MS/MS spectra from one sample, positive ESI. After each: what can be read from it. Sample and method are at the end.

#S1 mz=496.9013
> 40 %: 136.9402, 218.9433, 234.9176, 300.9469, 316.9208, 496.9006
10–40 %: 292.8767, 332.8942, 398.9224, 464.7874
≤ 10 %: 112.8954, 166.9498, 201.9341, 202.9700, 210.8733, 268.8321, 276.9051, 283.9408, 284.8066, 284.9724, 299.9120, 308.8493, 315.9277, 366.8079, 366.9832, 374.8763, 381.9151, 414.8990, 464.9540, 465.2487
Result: Likely inorganic or metal-containing ion. (p = 0.80). Eluted at 24 s.

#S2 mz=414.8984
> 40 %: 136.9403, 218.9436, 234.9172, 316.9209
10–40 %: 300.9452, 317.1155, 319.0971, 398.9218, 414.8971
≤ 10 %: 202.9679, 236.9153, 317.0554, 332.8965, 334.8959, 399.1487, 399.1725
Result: Likely inorganic or metal-containing ion. (p = 0.80). Eluted at 27 s.

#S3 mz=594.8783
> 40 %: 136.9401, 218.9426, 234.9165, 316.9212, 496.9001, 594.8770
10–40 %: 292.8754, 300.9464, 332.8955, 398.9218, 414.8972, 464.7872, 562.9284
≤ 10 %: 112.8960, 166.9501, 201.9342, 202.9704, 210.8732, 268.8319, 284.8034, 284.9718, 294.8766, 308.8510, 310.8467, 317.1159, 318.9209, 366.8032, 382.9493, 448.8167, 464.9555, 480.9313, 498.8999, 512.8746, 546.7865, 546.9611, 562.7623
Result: Likely inorganic or metal-containing ion. (p = 0.80). Eluted at 24 s.

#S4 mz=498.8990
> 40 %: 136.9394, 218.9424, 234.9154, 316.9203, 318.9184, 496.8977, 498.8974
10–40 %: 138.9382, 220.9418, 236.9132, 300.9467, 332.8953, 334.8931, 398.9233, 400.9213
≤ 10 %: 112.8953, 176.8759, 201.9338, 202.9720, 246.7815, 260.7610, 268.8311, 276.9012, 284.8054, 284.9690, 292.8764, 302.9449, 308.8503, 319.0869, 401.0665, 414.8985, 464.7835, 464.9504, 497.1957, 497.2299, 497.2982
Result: Likely inorganic or metal-containing ion. (p = 0.80). Eluted at 24 s.

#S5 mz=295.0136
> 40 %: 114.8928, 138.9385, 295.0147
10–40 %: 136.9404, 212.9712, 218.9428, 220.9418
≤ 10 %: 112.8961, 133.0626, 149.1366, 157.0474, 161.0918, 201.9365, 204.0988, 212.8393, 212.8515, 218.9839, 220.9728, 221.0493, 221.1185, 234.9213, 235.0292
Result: Likely inorganic or metal-containing ion. (p = 0.80). Eluted at 26 s.

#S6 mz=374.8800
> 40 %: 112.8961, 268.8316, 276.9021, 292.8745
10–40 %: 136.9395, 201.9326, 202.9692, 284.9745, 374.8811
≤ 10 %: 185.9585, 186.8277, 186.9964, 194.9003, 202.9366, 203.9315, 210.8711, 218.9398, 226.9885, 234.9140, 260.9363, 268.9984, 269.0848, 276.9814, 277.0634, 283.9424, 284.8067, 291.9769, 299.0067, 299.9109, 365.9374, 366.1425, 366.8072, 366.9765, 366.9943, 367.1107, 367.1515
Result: Likely inorganic or metal-containing ion. (p = 0.80). Eluted at 23 s.

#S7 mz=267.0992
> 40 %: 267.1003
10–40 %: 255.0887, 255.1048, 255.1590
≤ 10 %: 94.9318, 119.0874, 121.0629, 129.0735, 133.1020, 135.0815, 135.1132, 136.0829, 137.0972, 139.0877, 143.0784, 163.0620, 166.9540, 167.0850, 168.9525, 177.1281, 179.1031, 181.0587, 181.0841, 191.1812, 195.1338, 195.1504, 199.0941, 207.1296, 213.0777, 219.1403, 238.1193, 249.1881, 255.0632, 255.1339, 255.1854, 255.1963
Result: Low-mass fragments fit 139.0877 C7H11N2O+, 137.0972 C9H13O+, 135.0815 C9H11O+, 133.1020 C10H13+. Formula: undetermined. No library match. Eluted at 28 s.

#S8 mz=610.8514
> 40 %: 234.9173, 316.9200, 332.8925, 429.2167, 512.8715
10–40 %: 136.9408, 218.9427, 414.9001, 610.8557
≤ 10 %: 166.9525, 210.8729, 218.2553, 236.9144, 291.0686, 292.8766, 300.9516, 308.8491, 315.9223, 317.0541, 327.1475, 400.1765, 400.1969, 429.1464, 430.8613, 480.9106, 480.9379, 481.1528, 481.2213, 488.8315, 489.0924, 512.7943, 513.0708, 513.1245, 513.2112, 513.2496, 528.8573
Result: Likely inorganic or metal-containing ion. (p = 0.80). Eluted at 27 s.

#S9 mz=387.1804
> 40 %: 105.0707 [C8H9+], 387.1784 [C22H27O6+ (precursor)]
10–40 %: 121.0655 [C8H9O+], 315.0860 [C17H15O6+], 327.1248 [C19H19O5+], 337.1119, 343.1187 [C19H19O6+], 343.1605
≤ 10 %: 69.0348, 93.0722, 119.0513, 129.0543, 136.9407, 147.0624, 176.8736, 212.0444, 213.0513, 238.9160, 255.0964, 261.1130 [C15H17O4+], 267.1361, 277.0856, 281.1061, 289.0841, 299.1210, 305.0965, 311.0802, 311.1249, 311.1731, 315.1251, 315.1745, 327.0765, 327.1620, 327.1995, 337.1886, 369.1762
Result: C22H27O6+; most likely C22H26O6 as [M+H]+. No structure assigned. (p = 0.74). Eluted at 29 s.
Structure candidates for C22H26O6 [M+H]+, most likely first: 0.48 Cc1ccc(C2OC3COC(c4ccc(C)cc4)OC3C(C(O)CO)O2)cc1; 0.52 none of these

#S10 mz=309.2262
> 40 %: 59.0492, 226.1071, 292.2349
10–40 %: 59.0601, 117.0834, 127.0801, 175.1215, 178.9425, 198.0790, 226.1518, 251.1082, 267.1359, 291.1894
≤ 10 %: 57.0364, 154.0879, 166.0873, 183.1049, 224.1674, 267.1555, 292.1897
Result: Low-mass fragments fit 59.0601 C2H7N2+, 59.0492 C3H7O+. Formula: undetermined. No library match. Eluted at 12 s.

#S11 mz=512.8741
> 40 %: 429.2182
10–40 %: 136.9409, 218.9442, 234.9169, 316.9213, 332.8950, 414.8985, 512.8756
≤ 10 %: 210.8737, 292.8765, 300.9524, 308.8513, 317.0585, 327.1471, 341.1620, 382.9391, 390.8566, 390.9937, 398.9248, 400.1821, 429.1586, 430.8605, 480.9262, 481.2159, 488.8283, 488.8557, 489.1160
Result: Likely inorganic or metal-containing ion. (p = 0.80). Eluted at 27 s.

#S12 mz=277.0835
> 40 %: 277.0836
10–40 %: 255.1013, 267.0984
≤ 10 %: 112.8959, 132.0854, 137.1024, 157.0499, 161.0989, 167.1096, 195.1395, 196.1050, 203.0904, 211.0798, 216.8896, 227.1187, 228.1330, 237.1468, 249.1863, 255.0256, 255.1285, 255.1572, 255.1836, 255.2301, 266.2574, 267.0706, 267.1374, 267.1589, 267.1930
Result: Composition C13H18KO4+; not identified further. Another ion of the same compound would help confirm this. Eluted at 28 s.

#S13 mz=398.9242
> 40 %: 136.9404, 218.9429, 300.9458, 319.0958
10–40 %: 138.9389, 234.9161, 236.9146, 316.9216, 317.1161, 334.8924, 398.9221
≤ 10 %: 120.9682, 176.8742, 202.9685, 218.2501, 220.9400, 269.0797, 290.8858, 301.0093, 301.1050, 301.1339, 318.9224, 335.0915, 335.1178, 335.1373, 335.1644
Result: Likely inorganic or metal-containing ion. (p = 0.80). Eluted at 26 s.

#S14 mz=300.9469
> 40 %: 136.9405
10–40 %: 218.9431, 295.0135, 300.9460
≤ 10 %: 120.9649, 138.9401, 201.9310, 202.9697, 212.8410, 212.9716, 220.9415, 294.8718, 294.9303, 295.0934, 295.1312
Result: Likely inorganic or metal-containing ion. (p = 0.80). Eluted at 26 s.

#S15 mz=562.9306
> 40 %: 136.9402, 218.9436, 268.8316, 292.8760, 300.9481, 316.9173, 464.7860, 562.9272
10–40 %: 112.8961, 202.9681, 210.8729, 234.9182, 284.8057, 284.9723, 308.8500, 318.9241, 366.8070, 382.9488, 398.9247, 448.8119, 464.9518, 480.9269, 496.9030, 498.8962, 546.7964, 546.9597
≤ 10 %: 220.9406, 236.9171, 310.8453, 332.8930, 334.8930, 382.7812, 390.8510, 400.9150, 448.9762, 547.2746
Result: Likely inorganic or metal-containing ion. (p = 0.80). Eluted at 24 s.

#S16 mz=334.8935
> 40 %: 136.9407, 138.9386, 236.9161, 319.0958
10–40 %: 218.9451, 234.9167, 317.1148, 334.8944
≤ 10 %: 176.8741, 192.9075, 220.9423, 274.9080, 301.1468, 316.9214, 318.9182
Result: Likely inorganic or metal-containing ion. (p = 0.80). Eluted at 26 s.

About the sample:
Organism: Mus musculus
This injection: genotype: wild type; material: retinal tissue; time: 1 year old
Project: Metabolomics Workbench ST000682 - GNPS - Retinal tissue knockout to study efflux of cholesterol (AGCA1/G1 double KO - TY and LysM cre) - part II
